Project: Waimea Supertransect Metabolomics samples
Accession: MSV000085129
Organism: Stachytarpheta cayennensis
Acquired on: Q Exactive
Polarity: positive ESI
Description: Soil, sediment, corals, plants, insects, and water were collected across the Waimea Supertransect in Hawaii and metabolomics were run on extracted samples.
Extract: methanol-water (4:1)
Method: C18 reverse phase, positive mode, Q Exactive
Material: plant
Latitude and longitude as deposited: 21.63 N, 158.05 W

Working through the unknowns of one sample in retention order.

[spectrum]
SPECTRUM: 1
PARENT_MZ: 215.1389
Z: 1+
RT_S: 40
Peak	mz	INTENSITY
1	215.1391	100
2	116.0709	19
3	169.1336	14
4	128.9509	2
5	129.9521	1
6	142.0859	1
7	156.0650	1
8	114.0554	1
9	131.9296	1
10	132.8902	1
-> Ion C10H19N2O3+, likely [M+H]+ of C10H18N2O3; structure open. (p = 0.86).
Peaks:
  114.0554 C5H8NO2+ (C5H11NO lost)
  116.0709 C5H10NO2+ (C5H9NO lost)
  142.0859 C7H12NO2+ (C3H7NO lost)
  156.0650 C7H10NO3+ (C3H9N lost)
  169.1336 C9H17N2O+ (CH2O2 lost)
  215.1391 C10H19N2O3+ (precursor)

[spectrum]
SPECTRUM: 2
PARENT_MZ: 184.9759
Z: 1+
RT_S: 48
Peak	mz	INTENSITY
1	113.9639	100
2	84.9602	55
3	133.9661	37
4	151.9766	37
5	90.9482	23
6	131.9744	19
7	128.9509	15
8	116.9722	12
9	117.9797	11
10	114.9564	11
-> Likely inorganic or metal-containing ion. (p = 0.80)

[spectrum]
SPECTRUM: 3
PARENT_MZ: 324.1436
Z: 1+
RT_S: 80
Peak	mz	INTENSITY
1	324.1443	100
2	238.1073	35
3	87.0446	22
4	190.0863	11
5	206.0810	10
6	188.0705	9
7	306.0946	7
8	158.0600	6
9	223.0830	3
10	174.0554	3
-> Best ion formula, uncertain: C16H22NO6+. (p = 0.82).
Peaks:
  87.0446 C4H7O2+
  158.0600 C10H8NO+ (C6H14O5 lost)
  174.0554 C10H8NO2+ (C6H14O4 lost)
  188.0705 C11H10NO2+ (C5H12O4 lost)
  190.0863 C11H12NO2+ (C5H10O4 lost)
  206.0810 C11H12NO3+ (C5H10O3 lost)
  238.1073 C12H16NO4+ (C4H6O2 lost)
  324.1443 C16H22NO6+ (precursor)

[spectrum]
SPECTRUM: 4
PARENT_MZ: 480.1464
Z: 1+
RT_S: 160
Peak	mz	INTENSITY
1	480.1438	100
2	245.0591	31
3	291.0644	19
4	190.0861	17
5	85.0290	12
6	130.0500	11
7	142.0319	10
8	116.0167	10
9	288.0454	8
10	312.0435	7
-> Small ions: 130.0500 C5H8NO3+, 85.0290 C4H5O2+. No confident formula. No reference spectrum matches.

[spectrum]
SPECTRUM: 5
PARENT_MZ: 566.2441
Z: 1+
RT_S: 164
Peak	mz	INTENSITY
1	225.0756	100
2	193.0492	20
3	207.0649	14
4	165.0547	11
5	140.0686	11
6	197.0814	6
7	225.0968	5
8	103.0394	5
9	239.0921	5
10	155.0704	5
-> Best ion formula, uncertain: C24H40NO14+. (p = 0.73).
Peaks:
  103.0394 C4H7O3+
  155.0704 C8H11O3+
  165.0547 C9H9O3+
  193.0492 C10H9O4+
  197.0814 C10H13O4+
  207.0649 C11H11O4+
  225.0756 C11H13O5+
  225.0968 C8H17O7+
  239.0921 C12H15O5+

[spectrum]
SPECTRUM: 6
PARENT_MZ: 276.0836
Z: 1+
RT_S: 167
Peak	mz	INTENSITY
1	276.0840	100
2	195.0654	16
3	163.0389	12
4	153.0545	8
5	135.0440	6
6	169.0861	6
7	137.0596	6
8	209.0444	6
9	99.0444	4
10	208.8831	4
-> Best ion formula, uncertain: C12H15NNaO5+. This ion alone may not settle the call. (p = 0.70).
Peaks:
  99.0444 C5H7O2+ (C7H8NNaO3 lost)
  135.0440 C8H7O2+ (C4H8NNaO3 lost)
  137.0596 C8H9O2+ (C4H6NNaO3 lost)
  153.0545 C8H9O3+ (C4H6NNaO2 lost)
  163.0389 C9H7O3+ (C3H8NNaO2 lost)
  169.0861 C9H13O3+ (C3H2NNaO2 lost)
  195.0654 C10H11O4+ (C2H4NNaO lost)
  209.0444 C10H9O5+ (C2H6NNa lost)
  276.0840 C12H15NNaO5+ (precursor)

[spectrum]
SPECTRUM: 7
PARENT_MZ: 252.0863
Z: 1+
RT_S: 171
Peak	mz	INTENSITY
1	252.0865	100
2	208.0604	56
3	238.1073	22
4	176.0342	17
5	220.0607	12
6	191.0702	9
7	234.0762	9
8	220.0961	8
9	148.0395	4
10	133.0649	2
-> Best ion formula, uncertain: C12H14NO5+. (p = 0.77).
Peaks:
  133.0649 C9H9O+ (C3H5NO4 lost)
  148.0395 C8H6NO2+ (C4H8O3 lost)
  176.0342 C9H6NO3+ (C3H8O2 lost)
  191.0702 C11H11O3+ (CH3NO2 lost)
  208.0604 C10H10NO4+ (C2H4O lost)
  220.0607 C11H10NO4+ (CH4O lost)
  234.0762 C12H12NO4+ (H2O lost)
  252.0865 C12H14NO5+ (precursor)

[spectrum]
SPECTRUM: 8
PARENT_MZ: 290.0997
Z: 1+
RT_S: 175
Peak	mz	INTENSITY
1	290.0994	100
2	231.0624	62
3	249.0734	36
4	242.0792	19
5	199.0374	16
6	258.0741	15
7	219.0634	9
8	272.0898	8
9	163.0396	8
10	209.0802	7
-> Best ion formula, uncertain: C13H17NNaO5+. This ion alone may not settle the call. (p = 0.65).
Peaks:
  163.0396 C9H7O3+ (C4H10NNaO2 lost)
  199.0374 C10H8NaO3+ (C3H9NO2 lost)
  219.0634 C10H12NaO4+ (C3H5NO lost)
  242.0792 C12H13NNaO3+ (CH4O2 lost)
  249.0734 C11H14NaO5+ (C2H3N lost)
  258.0741 C12H13NNaO4+ (CH4O lost)
  272.0898 C13H15NNaO4+ (H2O lost)
  290.0994 C13H17NNaO5+ (precursor)

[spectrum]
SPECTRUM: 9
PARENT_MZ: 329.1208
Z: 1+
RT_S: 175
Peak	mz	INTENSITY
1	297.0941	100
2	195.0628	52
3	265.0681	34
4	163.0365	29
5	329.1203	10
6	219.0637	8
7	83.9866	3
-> Best ion formula, uncertain: C13H22NaO8+. This ion alone may not settle the call. (p = 0.67).
Peaks:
  163.0365 C7H8NaO3+ (C6H14O5 lost)
  195.0628 C8H12NaO4+ (C5H10O4 lost)
  297.0941 C12H18NaO7+ (CH4O lost)
  329.1203 C13H22NaO8+ (precursor)

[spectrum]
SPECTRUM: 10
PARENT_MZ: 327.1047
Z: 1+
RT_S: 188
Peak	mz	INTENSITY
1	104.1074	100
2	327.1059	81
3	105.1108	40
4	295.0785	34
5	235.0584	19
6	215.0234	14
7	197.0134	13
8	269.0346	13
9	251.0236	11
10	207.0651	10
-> Mass differences fit CH4O to 295.0785. Small ions: 104.1074 C5H14NO+. Commonly read as 104.1074 (choline), though other structures fit. No confident formula. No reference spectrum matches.

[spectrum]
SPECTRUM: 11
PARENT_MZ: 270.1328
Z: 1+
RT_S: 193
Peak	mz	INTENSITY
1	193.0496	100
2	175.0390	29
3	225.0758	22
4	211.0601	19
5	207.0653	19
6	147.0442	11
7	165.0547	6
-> Best ion formula, uncertain: C13H20NO5+. (p = 0.87).
Peaks:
  147.0442 C9H7O2+ (C4H13NO3 lost)
  165.0547 C9H9O3+ (C4H11NO2 lost)
  175.0390 C10H7O3+ (C3H13NO2 lost)
  193.0496 C10H9O4+ (C3H11NO lost)
  207.0653 C11H11O4+ (C2H9NO lost)
  211.0601 C10H11O5+ (C3H9N lost)
  225.0758 C11H13O5+ (C2H7N lost)

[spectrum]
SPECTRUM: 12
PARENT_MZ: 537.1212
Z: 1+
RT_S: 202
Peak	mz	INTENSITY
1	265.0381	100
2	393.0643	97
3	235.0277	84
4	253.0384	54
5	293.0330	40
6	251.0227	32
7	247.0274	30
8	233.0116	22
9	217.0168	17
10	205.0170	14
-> Formula candidates: C28H25O9S+ (94% of fragment height). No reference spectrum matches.

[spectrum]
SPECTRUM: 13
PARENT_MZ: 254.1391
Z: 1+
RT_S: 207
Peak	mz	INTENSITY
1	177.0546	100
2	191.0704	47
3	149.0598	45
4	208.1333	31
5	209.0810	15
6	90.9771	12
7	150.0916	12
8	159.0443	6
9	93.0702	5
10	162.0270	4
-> Mass differences fit C2H7N to 209.0810, CH2O2 to 208.1333. Formula candidates: C13H20NO4+ (78% of fragment height). If right, neutral C13H19NO4, [M+H]+. Under C13H20NO4+: fragments: 209.0810 C11H13O4+, 208.1333 C12H18NO2+, 191.0704 C11H11O3+, 177.0546 C10H9O3+, 159.0443 C10H7O2+, 150.0916 C9H12NO+, 149.0598 C9H9O2+, 93.0702 C7H9+. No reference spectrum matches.

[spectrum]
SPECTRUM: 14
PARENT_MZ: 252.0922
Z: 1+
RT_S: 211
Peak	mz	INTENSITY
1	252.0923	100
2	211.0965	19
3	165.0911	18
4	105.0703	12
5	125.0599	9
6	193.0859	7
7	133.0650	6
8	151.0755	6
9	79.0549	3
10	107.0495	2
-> Small ions: 105.0703 C8H9+, 79.0549 C6H7+. No confident formula. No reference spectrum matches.

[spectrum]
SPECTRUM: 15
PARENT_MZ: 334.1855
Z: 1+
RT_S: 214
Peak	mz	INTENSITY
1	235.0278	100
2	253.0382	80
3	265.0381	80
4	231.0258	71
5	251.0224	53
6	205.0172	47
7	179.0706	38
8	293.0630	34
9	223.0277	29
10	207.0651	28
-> No confident formula. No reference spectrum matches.

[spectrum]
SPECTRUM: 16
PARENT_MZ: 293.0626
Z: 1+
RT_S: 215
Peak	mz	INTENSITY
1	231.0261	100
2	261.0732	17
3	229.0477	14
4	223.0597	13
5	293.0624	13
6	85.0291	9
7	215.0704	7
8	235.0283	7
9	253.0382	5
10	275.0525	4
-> Ion C12H14NaO7+, likely [M+Na]+ of C12H14O7; structure open. (p = 0.81).
Peaks:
  85.0291 C4H5O2+
  229.0477 C11H10NaO4+ (CH2O2 + H2O lost)
  231.0261 C10H8NaO5+ (C2H6O2 lost)
  275.0525 C12H12NaO6+ (H2O lost)
  293.0624 C12H14NaO7+ (precursor)

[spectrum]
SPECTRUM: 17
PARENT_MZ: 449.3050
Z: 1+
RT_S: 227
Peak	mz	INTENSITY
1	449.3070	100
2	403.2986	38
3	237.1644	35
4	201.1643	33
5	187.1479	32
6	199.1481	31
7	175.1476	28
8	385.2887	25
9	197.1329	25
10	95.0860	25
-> The ion is C30H41O3+. (p = 1.00).
Peaks:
  95.0860 C7H11+
  175.1476 C13H19+
  187.1479 C14H19+
  197.1329 C15H17+
  199.1481 C15H19+
  201.1643 C15H21+
  237.1644 C18H21+
  385.2887 C29H37+ (CH2O2 + H2O lost)
  449.3070 C30H41O3+ (precursor)

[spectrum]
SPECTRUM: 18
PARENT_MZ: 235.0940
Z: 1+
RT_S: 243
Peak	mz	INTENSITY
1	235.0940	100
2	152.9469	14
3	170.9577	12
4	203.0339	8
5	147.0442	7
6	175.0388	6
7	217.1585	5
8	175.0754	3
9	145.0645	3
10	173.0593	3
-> The ion is C11H16NaO4+. This ion alone may not settle the call.

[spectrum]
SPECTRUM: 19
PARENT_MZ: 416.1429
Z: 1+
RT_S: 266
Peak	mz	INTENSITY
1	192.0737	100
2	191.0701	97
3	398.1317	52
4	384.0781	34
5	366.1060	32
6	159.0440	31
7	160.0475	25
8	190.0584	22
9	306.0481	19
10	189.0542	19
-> Best ion formula, uncertain: C22H23O8+. What was isolated is the M+1 isotope of that ion.

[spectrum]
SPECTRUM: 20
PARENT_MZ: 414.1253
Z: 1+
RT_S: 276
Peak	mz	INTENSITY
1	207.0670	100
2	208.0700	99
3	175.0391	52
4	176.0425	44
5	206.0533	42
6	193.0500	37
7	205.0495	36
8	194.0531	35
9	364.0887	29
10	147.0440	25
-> The ion is C22H21O8+. What was isolated is the M+1 isotope of that ion.

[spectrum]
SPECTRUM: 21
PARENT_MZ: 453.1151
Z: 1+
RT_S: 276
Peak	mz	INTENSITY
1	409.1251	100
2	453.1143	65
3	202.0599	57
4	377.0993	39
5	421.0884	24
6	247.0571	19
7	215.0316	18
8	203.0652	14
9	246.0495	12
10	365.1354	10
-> Ion C22H22NaO9+, likely [M+Na]+ of C22H22O9; structure open.

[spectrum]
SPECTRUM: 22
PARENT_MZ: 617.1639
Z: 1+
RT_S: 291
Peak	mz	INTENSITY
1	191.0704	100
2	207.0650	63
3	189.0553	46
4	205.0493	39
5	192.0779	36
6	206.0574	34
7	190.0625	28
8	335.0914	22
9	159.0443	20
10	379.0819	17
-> Formula candidates: C31H30NaO12+ (100% of fragment height). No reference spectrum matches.

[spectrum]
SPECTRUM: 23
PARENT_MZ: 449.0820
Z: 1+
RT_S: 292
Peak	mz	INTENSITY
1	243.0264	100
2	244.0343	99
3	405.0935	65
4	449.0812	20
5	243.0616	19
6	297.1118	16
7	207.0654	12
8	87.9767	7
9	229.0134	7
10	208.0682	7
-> Mass differences fit CO2 to 405.0935. No confident formula. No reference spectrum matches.

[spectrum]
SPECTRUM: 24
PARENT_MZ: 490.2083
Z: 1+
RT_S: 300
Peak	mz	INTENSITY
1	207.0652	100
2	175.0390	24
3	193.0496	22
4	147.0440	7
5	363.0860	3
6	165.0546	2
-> Best ion formula, uncertain: C25H32NO9+. (p = 0.51).
Peaks:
  147.0440 C9H7O2+
  175.0390 C10H7O3+
  193.0496 C10H9O4+
  207.0652 C11H11O4+

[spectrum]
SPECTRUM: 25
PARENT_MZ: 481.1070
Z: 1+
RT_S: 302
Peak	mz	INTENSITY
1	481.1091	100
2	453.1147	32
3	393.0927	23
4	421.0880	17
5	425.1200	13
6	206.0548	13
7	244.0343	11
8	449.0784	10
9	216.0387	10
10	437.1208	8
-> Mass differences fit C2H4O2 to 421.0880. No confident formula. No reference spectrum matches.

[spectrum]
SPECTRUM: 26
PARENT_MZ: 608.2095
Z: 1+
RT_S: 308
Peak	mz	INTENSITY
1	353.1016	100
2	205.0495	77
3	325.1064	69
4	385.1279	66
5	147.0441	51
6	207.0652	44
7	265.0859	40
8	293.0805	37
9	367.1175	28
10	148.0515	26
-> Ion C32H34NO11+, likely [M+NH4]+ of C32H30O11; structure open. (p = 0.89).
Peaks:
  147.0441 C9H7O2+
  148.0515 C9H8O2+•
  205.0495 C11H9O4+
  207.0652 C11H11O4+
  265.0859 C17H13O3+
  293.0805 C18H13O4+
  353.1016 C20H17O6+
  367.1175 C21H19O6+
  385.1279 C21H21O7+

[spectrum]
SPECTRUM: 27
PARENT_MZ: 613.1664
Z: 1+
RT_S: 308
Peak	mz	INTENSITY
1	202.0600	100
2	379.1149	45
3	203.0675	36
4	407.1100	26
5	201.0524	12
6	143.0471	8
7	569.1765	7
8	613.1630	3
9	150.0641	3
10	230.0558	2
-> Ion C32H30NaO11+, likely [M+Na]+ of C32H30O11; structure open. This ion alone may not settle the call. (p = 0.82).
Peaks:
  143.0471 C8H8NaO+
  201.0524 C10H10NaO3+
  202.0600 C10H11NaO3+•
  203.0675 C10H12NaO3+
  379.1149 C20H20NaO6+
  407.1100 C21H20NaO7+
  613.1630 C32H30NaO11+ (precursor)

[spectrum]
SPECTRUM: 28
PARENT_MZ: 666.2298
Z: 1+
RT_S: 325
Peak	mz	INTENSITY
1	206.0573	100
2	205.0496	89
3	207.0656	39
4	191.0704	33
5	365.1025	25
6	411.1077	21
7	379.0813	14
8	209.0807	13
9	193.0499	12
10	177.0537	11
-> Formula candidates: C33H36N3O12+ (100% of fragment height). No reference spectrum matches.

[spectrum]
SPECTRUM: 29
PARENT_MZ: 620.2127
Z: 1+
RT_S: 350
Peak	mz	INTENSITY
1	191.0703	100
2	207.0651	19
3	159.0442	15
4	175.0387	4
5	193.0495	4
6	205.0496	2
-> Best ion formula, uncertain: C33H34NO11+. This ion alone may not settle the call. (p = 0.57).
Peaks:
  159.0442 C10H7O2+
  175.0387 C10H7O3+
  191.0703 C11H11O3+
  193.0495 C10H9O4+
  207.0651 C11H11O4+

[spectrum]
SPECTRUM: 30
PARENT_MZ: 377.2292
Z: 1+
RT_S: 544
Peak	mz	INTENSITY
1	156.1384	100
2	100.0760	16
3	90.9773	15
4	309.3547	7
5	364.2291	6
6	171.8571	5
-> Small ions: 156.1384 C9H18NO+, 100.0760 C5H10NO+. No confident formula. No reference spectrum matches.
